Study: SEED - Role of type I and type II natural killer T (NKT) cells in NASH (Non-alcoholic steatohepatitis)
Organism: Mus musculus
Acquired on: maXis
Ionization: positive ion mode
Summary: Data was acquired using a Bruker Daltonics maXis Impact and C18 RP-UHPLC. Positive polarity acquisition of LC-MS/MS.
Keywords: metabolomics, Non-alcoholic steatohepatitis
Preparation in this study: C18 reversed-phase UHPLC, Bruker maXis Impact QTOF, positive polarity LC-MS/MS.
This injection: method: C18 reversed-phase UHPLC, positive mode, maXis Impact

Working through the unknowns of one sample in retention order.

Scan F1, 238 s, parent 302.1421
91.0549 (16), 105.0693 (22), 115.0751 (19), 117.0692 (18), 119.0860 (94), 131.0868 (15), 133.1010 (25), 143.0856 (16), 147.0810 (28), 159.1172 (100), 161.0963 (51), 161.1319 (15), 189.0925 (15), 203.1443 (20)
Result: Small ions: 159.1172 C12H15+, 143.0856 C11H11+, 133.1010 C10H13+, 119.0860 C9H11+, 105.0693 C8H9+, 91.0549 C7H7+. Possible markers: 91.0549 (benzyl or tropylium). Formula candidates: C14H24NO4S+ (61% of fragment height).

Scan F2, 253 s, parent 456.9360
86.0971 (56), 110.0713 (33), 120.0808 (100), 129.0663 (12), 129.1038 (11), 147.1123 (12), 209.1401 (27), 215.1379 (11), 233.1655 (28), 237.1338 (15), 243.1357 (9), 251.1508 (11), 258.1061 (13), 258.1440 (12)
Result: Small ions: 129.0663 C5H9N2O2+, 120.0808 C8H10N+, 110.0713 C5H8N3+, 86.0971 C5H12N+. Possible markers: 120.0808 (phenylalanine immonium), 110.0713 (histidine immonium), 86.0971 (leucine or isoleucine immonium).

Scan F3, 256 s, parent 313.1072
107.0505 (54), 130.0651 (12), 173.0583 (23), 197.0911 (10), 207.0807 (20, C15H11O+), 210.0681 (11, C14H10O2+•), 221.0970 (20, C16H13O+ (C2H4O4 lost)), 225.0898 (37), 231.0839 (14), 249.0924 (54, C17H13O2+ (CH2O2 + H2O lost)), 253.0892 (13), 267.1017 (100, C17H15O3+ (CH2O2 lost)), 277.0861 (55, C18H13O3+ (2 H2O lost)), 295.1007 (22)
Result: Ion C18H17O5+, likely [M+H]+ of C18H16O5; structure open. This scan alone may not settle the call.

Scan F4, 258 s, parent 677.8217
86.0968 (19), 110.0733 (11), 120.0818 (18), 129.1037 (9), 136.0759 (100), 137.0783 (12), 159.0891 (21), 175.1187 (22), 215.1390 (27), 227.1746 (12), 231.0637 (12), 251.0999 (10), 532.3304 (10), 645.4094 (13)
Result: Small ions: 136.0759 C8H10NO+, 86.0968 C5H12N+. Possible markers: 136.0759 (tyrosine immonium), 86.0968 (leucine or isoleucine immonium).

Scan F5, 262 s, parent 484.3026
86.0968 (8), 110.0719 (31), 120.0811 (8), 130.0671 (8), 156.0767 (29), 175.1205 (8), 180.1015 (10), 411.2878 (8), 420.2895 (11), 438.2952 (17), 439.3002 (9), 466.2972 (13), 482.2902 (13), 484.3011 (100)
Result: Small ions: 156.0767 C6H10N3O2+, 120.0811 C8H10N+, 86.0968 C5H12N+. Possible markers: 120.0811 (phenylalanine immonium), 86.0968 (leucine or isoleucine immonium).

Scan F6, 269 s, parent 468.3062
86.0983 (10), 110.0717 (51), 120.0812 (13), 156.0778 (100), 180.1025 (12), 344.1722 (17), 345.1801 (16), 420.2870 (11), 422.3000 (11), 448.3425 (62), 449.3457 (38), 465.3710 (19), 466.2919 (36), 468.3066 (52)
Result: Ion C24H42N3O6+, likely [M+H]+ of C24H41N3O6; structure open.

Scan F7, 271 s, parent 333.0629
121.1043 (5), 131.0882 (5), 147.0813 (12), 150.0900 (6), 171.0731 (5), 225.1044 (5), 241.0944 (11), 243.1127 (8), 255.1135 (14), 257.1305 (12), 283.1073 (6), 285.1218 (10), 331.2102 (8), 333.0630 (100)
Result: The ion is C12H14N4NaO4S+. Another ion of the same compound would help confirm this.

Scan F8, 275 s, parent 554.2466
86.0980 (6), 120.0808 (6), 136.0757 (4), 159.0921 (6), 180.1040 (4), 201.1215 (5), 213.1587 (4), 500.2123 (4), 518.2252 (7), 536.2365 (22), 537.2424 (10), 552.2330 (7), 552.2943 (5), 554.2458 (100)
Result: Neutral losses: H2O to 536.2365, 2 H2O to 518.2252. Small ions: 159.0921 C10H11N2+, 136.0757 C8H10NO+, 120.0808 C8H10N+. Possible markers: 159.0921 (tryptophan immonium), 136.0757 (tyrosine immonium), 120.0808 (phenylalanine immonium).

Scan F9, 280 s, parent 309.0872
108.0455 (4, C6H6NO+), 156.0112 (5), 156.0764 (9), 205.0762 (6, C14H9N2+), 206.0834 (19, C14H10N2+•), 207.0894 (6), 235.0866 (9, C15H11N2O+ (C2H2O3 lost)), 263.0814 (100, C16H11N2O2+ (CH2O2 lost)), 264.0865 (16), 281.0918 (10, C16H13N2O3+ (CO lost))
Result: [M+H]+ of C17H12N2O4, probably Flazin, O=C(O)c1cc2c([nH]c3ccccc32)c(-c2ccc(CO)o2)n1. Class: Harmala alkaloids.
Ranked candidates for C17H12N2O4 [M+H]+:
- Flazin, O=C(O)c1cc2c([nH]c3ccccc32)c(-c2ccc(CO)o2)n1 0.81
- other 0.19

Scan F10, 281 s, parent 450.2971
95.0633 (4), 107.0838 (4), 110.0710 (38, C5H8N3+), 112.0862 (4, C5H10N3+), 136.0652 (5), 147.1145 (5), 156.0771 (33, C6H10N3O2+), 369.0664 (28), 387.0762 (6), 404.2930 (33, C23H38N3O3+ (CH2O2 lost)), 405.2949 (7), 407.3082 (4), 448.2868 (4), 450.2973 (100, C24H40N3O5+ precursor)
Result: Ion C24H40N3O5+, likely [M+H]+ of C24H39N3O5; structure open. Class: Carboxylic acids and derivatives.

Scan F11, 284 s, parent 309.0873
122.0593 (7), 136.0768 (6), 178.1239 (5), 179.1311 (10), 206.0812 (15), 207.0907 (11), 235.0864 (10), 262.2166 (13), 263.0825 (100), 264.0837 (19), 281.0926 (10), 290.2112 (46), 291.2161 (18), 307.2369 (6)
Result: Best ion formula, uncertain: C17H13N2O4+.

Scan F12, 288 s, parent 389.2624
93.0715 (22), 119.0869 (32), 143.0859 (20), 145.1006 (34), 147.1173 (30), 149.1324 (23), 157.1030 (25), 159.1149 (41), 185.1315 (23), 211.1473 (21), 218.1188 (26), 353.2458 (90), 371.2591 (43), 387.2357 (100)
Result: Small ions: 149.1324 C11H17+, 147.1173 C11H15+, 143.0859 C11H11+.

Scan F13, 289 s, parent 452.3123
83.0614 (4, C4H7N2+), 110.0713 (49, C5H8N3+), 112.0854 (5), 140.0717 (2, C7H10NO2+), 147.1151 (3), 156.0772 (50, C6H10N3O2+), 157.0811 (5), 159.1145 (4), 406.3077 (29, C23H40N3O3+ (CH2O2 lost)), 407.3076 (9), 408.3187 (5), 432.3489 (6), 450.3056 (5), 452.3115 (100)
Result: Ion C24H42N3O5+, likely [M+H]+ of C24H41N3O5; structure open. This scan alone may not settle the call.
Ranked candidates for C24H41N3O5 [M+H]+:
- O=C(O)CCCCCCCCCCCCCCCCC(=O)NC(Cc1cnc[nH]1)C(=O)O (in silico) 0.09
- O=C(CCCCCCCC1OC1CCCCCCCCO)NC(Cc1cnc[nH]1)C(=O)O (in silico) 0.05
- other 0.86

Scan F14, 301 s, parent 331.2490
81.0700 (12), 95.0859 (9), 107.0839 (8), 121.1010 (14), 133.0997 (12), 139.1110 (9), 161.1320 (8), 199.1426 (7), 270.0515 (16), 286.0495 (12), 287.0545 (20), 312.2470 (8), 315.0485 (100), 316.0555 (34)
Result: Best ion formula, uncertain: C18H35O5+. This scan alone may not settle the call. Some main peaks are unassigned, so the spectrum may be mixed.

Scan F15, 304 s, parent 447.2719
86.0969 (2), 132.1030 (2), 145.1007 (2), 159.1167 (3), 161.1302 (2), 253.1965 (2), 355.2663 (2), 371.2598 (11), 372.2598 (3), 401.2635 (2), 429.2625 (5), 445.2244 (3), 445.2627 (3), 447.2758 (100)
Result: Neutral losses: H2O to 429.2625. Small ions: 159.1167 C12H15+, 145.1007 C11H13+, 86.0969 C5H12N+.
